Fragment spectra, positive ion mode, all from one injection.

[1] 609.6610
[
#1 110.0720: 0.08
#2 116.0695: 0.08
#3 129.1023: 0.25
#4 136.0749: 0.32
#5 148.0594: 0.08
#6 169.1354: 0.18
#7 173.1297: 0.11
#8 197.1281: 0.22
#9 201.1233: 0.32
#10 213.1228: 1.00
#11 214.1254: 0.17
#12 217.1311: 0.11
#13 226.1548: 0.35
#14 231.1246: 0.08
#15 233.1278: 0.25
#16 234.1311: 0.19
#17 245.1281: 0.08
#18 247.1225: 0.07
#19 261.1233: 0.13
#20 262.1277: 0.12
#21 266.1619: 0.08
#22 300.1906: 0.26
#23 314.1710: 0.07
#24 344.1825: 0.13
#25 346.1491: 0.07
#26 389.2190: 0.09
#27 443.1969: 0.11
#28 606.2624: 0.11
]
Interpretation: Fragments with one fitting formula: 129.1023 C6H13N2O+. Formula: undetermined. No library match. Elutes at 3.5 min.

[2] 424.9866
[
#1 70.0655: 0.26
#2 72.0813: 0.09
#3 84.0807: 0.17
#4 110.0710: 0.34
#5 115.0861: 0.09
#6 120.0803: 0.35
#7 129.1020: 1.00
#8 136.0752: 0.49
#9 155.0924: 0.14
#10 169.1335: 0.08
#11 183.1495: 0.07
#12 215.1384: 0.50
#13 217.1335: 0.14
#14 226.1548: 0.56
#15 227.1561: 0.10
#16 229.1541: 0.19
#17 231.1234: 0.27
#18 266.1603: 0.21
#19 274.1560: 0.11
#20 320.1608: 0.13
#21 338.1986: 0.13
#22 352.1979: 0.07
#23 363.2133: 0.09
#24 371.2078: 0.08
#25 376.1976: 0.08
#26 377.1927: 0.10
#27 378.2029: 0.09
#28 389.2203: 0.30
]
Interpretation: Fragments with one fitting formula: 169.1335 C9H17N2O+, 155.0924 C6H11N4O+, 136.0752 C8H10NO+, 129.1020 C6H13N2O+, 120.0803 C8H10N+, 115.0861 C5H11N2O+, 110.0710 C5H8N3+, 84.0807 C5H10N+, 72.0813 C4H10N+, 70.0655 C4H8N+. Commonly read as 136.0752 (tyrosine immonium), 120.0803 (phenylalanine immonium), 110.0710 (histidine immonium), though other structures fit. Formula: undetermined. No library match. Elutes at 3.6 min.

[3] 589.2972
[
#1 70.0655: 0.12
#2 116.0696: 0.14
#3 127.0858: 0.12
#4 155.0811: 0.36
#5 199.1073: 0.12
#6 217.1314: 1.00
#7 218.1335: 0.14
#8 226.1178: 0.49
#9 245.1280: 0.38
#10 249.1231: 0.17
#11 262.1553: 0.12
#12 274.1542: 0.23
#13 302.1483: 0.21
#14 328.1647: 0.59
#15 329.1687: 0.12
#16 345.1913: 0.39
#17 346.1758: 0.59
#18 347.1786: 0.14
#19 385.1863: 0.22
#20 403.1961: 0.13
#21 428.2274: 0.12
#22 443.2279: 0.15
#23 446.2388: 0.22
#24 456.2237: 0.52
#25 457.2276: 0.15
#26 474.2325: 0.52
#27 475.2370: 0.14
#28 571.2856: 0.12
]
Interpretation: Mass differences fit H2O to 571.2856. Fragments with one fitting formula: 155.0811 C7H11N2O2+, 70.0655 C4H8N+. Tentative formulas, best first: C28H41N6O8+ (93% of fragment height). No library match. Elutes at 3.6 min.

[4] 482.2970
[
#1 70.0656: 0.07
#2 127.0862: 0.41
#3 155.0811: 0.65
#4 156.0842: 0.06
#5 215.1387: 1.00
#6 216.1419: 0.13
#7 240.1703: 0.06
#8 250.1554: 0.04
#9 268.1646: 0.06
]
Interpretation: Fragments with one fitting formula: 155.0811 C7H11N2O2+, 127.0862 C6H11N2O+, 70.0656 C4H8N+. Tentative formulas, best first: C23H40N5O6+ (85% of fragment height). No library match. Elutes at 3.7 min.

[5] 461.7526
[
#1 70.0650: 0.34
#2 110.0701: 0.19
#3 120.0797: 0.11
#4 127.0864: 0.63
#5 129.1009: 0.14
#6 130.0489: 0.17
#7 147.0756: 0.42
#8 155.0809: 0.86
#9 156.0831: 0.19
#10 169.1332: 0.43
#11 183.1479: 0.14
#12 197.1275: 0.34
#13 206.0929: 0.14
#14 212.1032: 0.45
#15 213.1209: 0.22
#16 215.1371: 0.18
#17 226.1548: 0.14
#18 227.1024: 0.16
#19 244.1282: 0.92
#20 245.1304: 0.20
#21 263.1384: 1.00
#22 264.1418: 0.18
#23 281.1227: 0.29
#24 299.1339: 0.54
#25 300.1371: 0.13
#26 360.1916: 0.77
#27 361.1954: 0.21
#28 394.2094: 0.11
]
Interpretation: Fragments with one fitting formula: 169.1332 C9H17N2O+, 127.0864 C6H11N2O+, 70.0650 C4H8N+. Commonly read as 70.0650 (proline immonium), though other structures fit. Formula: undetermined. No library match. Elutes at 3.7 min.

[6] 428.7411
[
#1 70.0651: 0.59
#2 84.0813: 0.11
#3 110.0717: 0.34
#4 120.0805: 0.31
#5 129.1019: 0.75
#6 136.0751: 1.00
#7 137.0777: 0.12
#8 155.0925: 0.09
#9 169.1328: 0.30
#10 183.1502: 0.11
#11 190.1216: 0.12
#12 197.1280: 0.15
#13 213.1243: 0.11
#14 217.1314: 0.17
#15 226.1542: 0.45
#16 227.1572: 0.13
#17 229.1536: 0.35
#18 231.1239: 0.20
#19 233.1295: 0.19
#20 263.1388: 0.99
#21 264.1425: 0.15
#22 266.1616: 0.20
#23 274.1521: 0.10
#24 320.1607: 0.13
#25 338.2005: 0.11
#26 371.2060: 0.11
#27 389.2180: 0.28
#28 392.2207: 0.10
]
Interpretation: Fragments with one fitting formula: 155.0925 C6H11N4O+, 136.0751 C8H10NO+, 129.1019 C6H13N2O+, 120.0805 C8H10N+, 84.0813 C5H10N+, 70.0651 C4H8N+. Commonly read as 136.0751 (tyrosine immonium), 120.0805 (phenylalanine immonium), 70.0651 (proline immonium), though other structures fit. Formula: undetermined. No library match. Elutes at 3.7 min.

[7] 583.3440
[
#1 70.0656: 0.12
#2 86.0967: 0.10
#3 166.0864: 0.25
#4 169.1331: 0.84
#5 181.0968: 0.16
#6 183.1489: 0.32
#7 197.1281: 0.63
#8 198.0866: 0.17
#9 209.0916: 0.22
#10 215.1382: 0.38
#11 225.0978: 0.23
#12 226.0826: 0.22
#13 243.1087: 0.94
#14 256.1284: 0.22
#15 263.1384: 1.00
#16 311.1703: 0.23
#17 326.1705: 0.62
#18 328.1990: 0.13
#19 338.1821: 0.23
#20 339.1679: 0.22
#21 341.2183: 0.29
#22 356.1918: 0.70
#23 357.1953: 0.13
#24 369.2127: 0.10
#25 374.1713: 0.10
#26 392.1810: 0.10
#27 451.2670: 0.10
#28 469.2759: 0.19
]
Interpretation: Fragments with one fitting formula: 169.1331 C9H17N2O+, 166.0864 C9H12NO2+, 86.0967 C5H12N+, 70.0656 C4H8N+. Tentative formulas, best first: C27H47N6O8+ (100% of fragment height). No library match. Elutes at 3.7 min.

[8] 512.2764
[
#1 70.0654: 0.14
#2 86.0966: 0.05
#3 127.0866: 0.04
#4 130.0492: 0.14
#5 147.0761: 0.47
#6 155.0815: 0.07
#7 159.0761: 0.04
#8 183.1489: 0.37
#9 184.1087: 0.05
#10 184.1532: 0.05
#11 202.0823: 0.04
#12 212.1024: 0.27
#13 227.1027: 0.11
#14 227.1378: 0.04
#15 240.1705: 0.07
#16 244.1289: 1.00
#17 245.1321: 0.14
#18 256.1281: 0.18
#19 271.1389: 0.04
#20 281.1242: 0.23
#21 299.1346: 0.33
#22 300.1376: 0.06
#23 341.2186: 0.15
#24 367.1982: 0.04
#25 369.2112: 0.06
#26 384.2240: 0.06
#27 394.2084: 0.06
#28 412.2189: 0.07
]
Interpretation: Fragments with one fitting formula: 155.0815 C7H11N2O2+, 147.0761 C5H11N2O3+, 130.0492 C5H8NO3+, 70.0654 C4H8N+. Formula: undetermined. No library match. Elutes at 3.8 min.

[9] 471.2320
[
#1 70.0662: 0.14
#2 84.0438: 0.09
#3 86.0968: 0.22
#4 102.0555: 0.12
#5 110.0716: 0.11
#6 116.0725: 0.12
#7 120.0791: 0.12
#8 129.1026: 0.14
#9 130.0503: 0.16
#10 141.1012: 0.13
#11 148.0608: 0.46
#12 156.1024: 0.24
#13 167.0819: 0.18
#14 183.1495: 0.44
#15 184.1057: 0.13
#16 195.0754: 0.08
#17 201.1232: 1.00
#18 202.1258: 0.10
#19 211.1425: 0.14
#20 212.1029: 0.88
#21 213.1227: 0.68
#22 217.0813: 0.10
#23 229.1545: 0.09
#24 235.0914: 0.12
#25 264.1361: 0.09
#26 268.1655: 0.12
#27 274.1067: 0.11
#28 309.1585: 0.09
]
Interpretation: Fragments with one fitting formula: 130.0503 C5H8NO3+, 129.1026 C6H13N2O+, 86.0968 C5H12N+, 84.0438 C4H6NO+. Commonly read as 86.0968 (leucine or isoleucine immonium), though other structures fit. Formula: undetermined. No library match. Elutes at 3.8 min.

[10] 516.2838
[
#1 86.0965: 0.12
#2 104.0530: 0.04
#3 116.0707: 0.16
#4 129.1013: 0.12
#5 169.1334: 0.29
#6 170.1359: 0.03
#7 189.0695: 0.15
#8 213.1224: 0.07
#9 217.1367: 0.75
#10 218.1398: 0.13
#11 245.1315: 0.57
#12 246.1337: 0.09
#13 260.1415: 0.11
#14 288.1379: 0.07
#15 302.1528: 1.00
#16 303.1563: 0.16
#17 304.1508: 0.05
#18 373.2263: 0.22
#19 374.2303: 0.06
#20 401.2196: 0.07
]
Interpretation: Ion formula probably C26H38N5O6+. This scan alone may not settle the call. Elutes at 3.8 min.

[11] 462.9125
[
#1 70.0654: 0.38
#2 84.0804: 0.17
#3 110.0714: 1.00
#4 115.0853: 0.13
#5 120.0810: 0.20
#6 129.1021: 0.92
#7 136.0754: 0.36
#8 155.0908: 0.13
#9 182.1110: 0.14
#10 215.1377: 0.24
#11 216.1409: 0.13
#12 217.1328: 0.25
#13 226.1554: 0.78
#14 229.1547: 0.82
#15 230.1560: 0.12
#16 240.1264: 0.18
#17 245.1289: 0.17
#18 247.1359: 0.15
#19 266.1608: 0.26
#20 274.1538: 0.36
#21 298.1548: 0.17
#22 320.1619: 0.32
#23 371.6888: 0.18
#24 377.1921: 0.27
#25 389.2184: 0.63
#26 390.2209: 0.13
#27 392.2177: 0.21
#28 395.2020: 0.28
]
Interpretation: Fragments with one fitting formula: 136.0754 C8H10NO+, 129.1021 C6H13N2O+, 120.0810 C8H10N+, 110.0714 C5H8N3+, 84.0804 C5H10N+, 70.0654 C4H8N+. Commonly read as 136.0754 (tyrosine immonium), 120.0810 (phenylalanine immonium), 110.0714 (histidine immonium), though other structures fit. Formula: undetermined. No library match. Elutes at 3.8 min.

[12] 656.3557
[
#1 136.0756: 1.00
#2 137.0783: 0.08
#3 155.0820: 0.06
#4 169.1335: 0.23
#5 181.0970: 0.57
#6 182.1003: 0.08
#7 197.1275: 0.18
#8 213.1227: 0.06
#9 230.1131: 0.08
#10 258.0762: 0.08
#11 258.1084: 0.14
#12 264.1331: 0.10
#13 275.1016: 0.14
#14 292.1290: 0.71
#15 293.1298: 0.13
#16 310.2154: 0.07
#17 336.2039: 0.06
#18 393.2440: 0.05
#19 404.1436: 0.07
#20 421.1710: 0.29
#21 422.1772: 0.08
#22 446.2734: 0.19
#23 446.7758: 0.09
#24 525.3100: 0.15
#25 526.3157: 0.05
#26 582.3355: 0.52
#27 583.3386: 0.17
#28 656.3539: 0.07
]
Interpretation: Fragments with one fitting formula: 169.1335 C9H17N2O+, 136.0756 C8H10NO+. Commonly read as 136.0756 (tyrosine immonium), though other structures fit. Formula: undetermined. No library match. Elutes at 3.8 min.

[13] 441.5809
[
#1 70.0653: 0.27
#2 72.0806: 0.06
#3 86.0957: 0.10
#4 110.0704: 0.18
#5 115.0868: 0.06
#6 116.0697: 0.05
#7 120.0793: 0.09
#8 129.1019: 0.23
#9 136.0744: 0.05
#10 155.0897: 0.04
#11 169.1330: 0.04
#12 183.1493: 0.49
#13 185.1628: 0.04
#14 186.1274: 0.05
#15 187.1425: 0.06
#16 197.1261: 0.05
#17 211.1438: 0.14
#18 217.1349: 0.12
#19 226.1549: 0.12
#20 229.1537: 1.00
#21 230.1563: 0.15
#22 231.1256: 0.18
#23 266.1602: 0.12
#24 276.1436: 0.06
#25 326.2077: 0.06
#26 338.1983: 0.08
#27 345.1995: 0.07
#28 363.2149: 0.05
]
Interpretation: Fragments with one fitting formula: 129.1019 C6H13N2O+, 115.0868 C5H11N2O+, 86.0957 C5H12N+, 72.0806 C4H10N+, 70.0653 C4H8N+. Commonly read as 70.0653 (proline immonium), though other structures fit. Formula: undetermined. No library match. Elutes at 3.8 min.

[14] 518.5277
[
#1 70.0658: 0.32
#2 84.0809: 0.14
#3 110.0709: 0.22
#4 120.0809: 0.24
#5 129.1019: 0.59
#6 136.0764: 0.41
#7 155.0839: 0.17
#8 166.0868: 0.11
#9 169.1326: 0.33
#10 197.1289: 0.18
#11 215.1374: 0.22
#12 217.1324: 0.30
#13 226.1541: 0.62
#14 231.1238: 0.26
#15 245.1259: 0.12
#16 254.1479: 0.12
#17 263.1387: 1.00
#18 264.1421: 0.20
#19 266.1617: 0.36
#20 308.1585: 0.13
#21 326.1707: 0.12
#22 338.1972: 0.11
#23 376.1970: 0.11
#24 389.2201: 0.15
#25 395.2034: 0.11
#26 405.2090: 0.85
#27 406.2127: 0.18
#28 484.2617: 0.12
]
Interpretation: Fragments with one fitting formula: 129.1019 C6H13N2O+, 120.0809 C8H10N+, 110.0709 C5H8N3+, 84.0809 C5H10N+. Commonly read as 120.0809 (phenylalanine immonium), 110.0709 (histidine immonium), though other structures fit. Formula: undetermined. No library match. Elutes at 4.0 min.

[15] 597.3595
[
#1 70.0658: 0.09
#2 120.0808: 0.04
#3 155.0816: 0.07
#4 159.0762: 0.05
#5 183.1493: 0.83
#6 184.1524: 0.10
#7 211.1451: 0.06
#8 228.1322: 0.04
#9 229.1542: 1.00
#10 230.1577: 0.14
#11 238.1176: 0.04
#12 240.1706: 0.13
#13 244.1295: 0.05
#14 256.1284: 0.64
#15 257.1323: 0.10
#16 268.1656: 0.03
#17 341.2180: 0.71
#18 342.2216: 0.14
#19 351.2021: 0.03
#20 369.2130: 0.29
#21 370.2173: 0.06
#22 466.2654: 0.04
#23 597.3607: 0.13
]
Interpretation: Likely formula C28H48N6O8 ([M+H]+, ion C28H49N6O8+). Estimated probability 0.70. Elutes at 4.0 min.
Peaks:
m/z 70.0658 C4H8N+
m/z 120.0808 C8H10N+
m/z 155.0816 C7H11N2O2+
m/z 159.0762 C6H11N2O3+
m/z 183.1493 C10H19N2O+
m/z 229.1542 C11H21N2O3+
m/z 240.1706 C12H22N3O2+
m/z 244.1295 C10H18N3O4+
m/z 256.1284 C11H18N3O4+
m/z 341.2180 C16H29N4O4+
m/z 369.2130 C17H29N4O5+
m/z 597.3607 precursor

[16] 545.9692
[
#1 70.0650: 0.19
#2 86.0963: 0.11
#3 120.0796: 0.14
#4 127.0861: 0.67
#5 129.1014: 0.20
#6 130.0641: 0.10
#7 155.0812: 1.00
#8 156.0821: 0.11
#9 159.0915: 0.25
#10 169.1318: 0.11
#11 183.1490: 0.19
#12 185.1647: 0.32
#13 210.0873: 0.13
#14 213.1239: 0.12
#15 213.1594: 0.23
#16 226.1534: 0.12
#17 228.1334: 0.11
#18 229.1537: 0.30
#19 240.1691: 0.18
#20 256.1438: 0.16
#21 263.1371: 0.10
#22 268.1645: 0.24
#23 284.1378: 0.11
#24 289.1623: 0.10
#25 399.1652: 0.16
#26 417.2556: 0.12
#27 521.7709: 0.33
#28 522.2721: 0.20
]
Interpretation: Fragments with one fitting formula: 159.0915 C10H11N2+, 155.0812 C7H11N2O2+, 127.0861 C6H11N2O+, 86.0963 C5H12N+, 70.0650 C4H8N+. Commonly read as 159.0915 (tryptophan immonium), 70.0650 (proline immonium), though other structures fit. Formula: undetermined. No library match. Elutes at 4.0 min.

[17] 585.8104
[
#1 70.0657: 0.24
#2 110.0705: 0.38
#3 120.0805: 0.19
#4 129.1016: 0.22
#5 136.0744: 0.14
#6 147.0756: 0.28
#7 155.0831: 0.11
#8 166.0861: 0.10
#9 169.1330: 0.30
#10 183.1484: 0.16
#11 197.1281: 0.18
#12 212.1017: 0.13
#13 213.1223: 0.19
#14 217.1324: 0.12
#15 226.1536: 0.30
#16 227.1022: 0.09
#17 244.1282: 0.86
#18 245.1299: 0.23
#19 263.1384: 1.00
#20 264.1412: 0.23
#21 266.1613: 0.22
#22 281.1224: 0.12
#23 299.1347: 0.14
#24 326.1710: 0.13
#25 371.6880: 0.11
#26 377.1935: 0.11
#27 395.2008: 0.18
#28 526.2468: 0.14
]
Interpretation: Fragments with one fitting formula: 169.1330 C9H17N2O+, 147.0756 C5H11N2O3+, 120.0805 C8H10N+, 110.0705 C5H8N3+, 70.0657 C4H8N+. Commonly read as 120.0805 (phenylalanine immonium), 110.0705 (histidine immonium), 70.0657 (proline immonium), though other structures fit. Formula: undetermined. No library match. Elutes at 4.0 min.

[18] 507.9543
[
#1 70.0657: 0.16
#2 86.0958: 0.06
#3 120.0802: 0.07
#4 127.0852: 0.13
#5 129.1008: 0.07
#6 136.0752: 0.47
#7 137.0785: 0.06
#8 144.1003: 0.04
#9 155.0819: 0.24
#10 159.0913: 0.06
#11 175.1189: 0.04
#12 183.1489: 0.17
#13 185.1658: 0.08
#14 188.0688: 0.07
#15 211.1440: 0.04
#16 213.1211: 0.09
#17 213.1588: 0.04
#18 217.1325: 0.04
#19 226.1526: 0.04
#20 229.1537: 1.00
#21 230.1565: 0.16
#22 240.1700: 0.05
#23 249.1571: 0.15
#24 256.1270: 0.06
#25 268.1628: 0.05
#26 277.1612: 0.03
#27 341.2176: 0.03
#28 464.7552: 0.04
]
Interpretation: Fragments with one fitting formula: 159.0913 C10H11N2+, 155.0819 C7H11N2O2+, 136.0752 C8H10NO+, 120.0802 C8H10N+, 86.0958 C5H12N+. Commonly read as 136.0752 (tyrosine immonium), though other structures fit. Formula: undetermined. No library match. Elutes at 4.1 min.

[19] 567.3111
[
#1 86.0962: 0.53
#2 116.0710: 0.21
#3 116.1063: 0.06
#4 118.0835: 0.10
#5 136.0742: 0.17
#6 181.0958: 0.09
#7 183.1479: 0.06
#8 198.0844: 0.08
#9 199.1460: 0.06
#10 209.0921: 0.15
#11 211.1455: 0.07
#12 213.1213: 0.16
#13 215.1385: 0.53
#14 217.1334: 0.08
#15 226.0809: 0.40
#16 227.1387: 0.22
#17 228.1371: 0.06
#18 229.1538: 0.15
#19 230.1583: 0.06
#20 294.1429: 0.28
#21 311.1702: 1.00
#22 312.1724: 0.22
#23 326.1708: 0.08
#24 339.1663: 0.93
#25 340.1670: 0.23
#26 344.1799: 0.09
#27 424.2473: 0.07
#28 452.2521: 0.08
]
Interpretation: Fragments with one fitting formula: 116.0710 C5H10NO2+, 86.0962 C5H12N+. Commonly read as 86.0962 (leucine or isoleucine immonium), though other structures fit. Formula: undetermined. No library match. Elutes at 4.1 min.

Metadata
Source given for the study: food metagenome
Mass spectrometer: maXis
Extract: ethanol-water
Material: food
Method: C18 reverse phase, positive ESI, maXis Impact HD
Data set: GFOP - Food - Plate1-26;28
MassIVE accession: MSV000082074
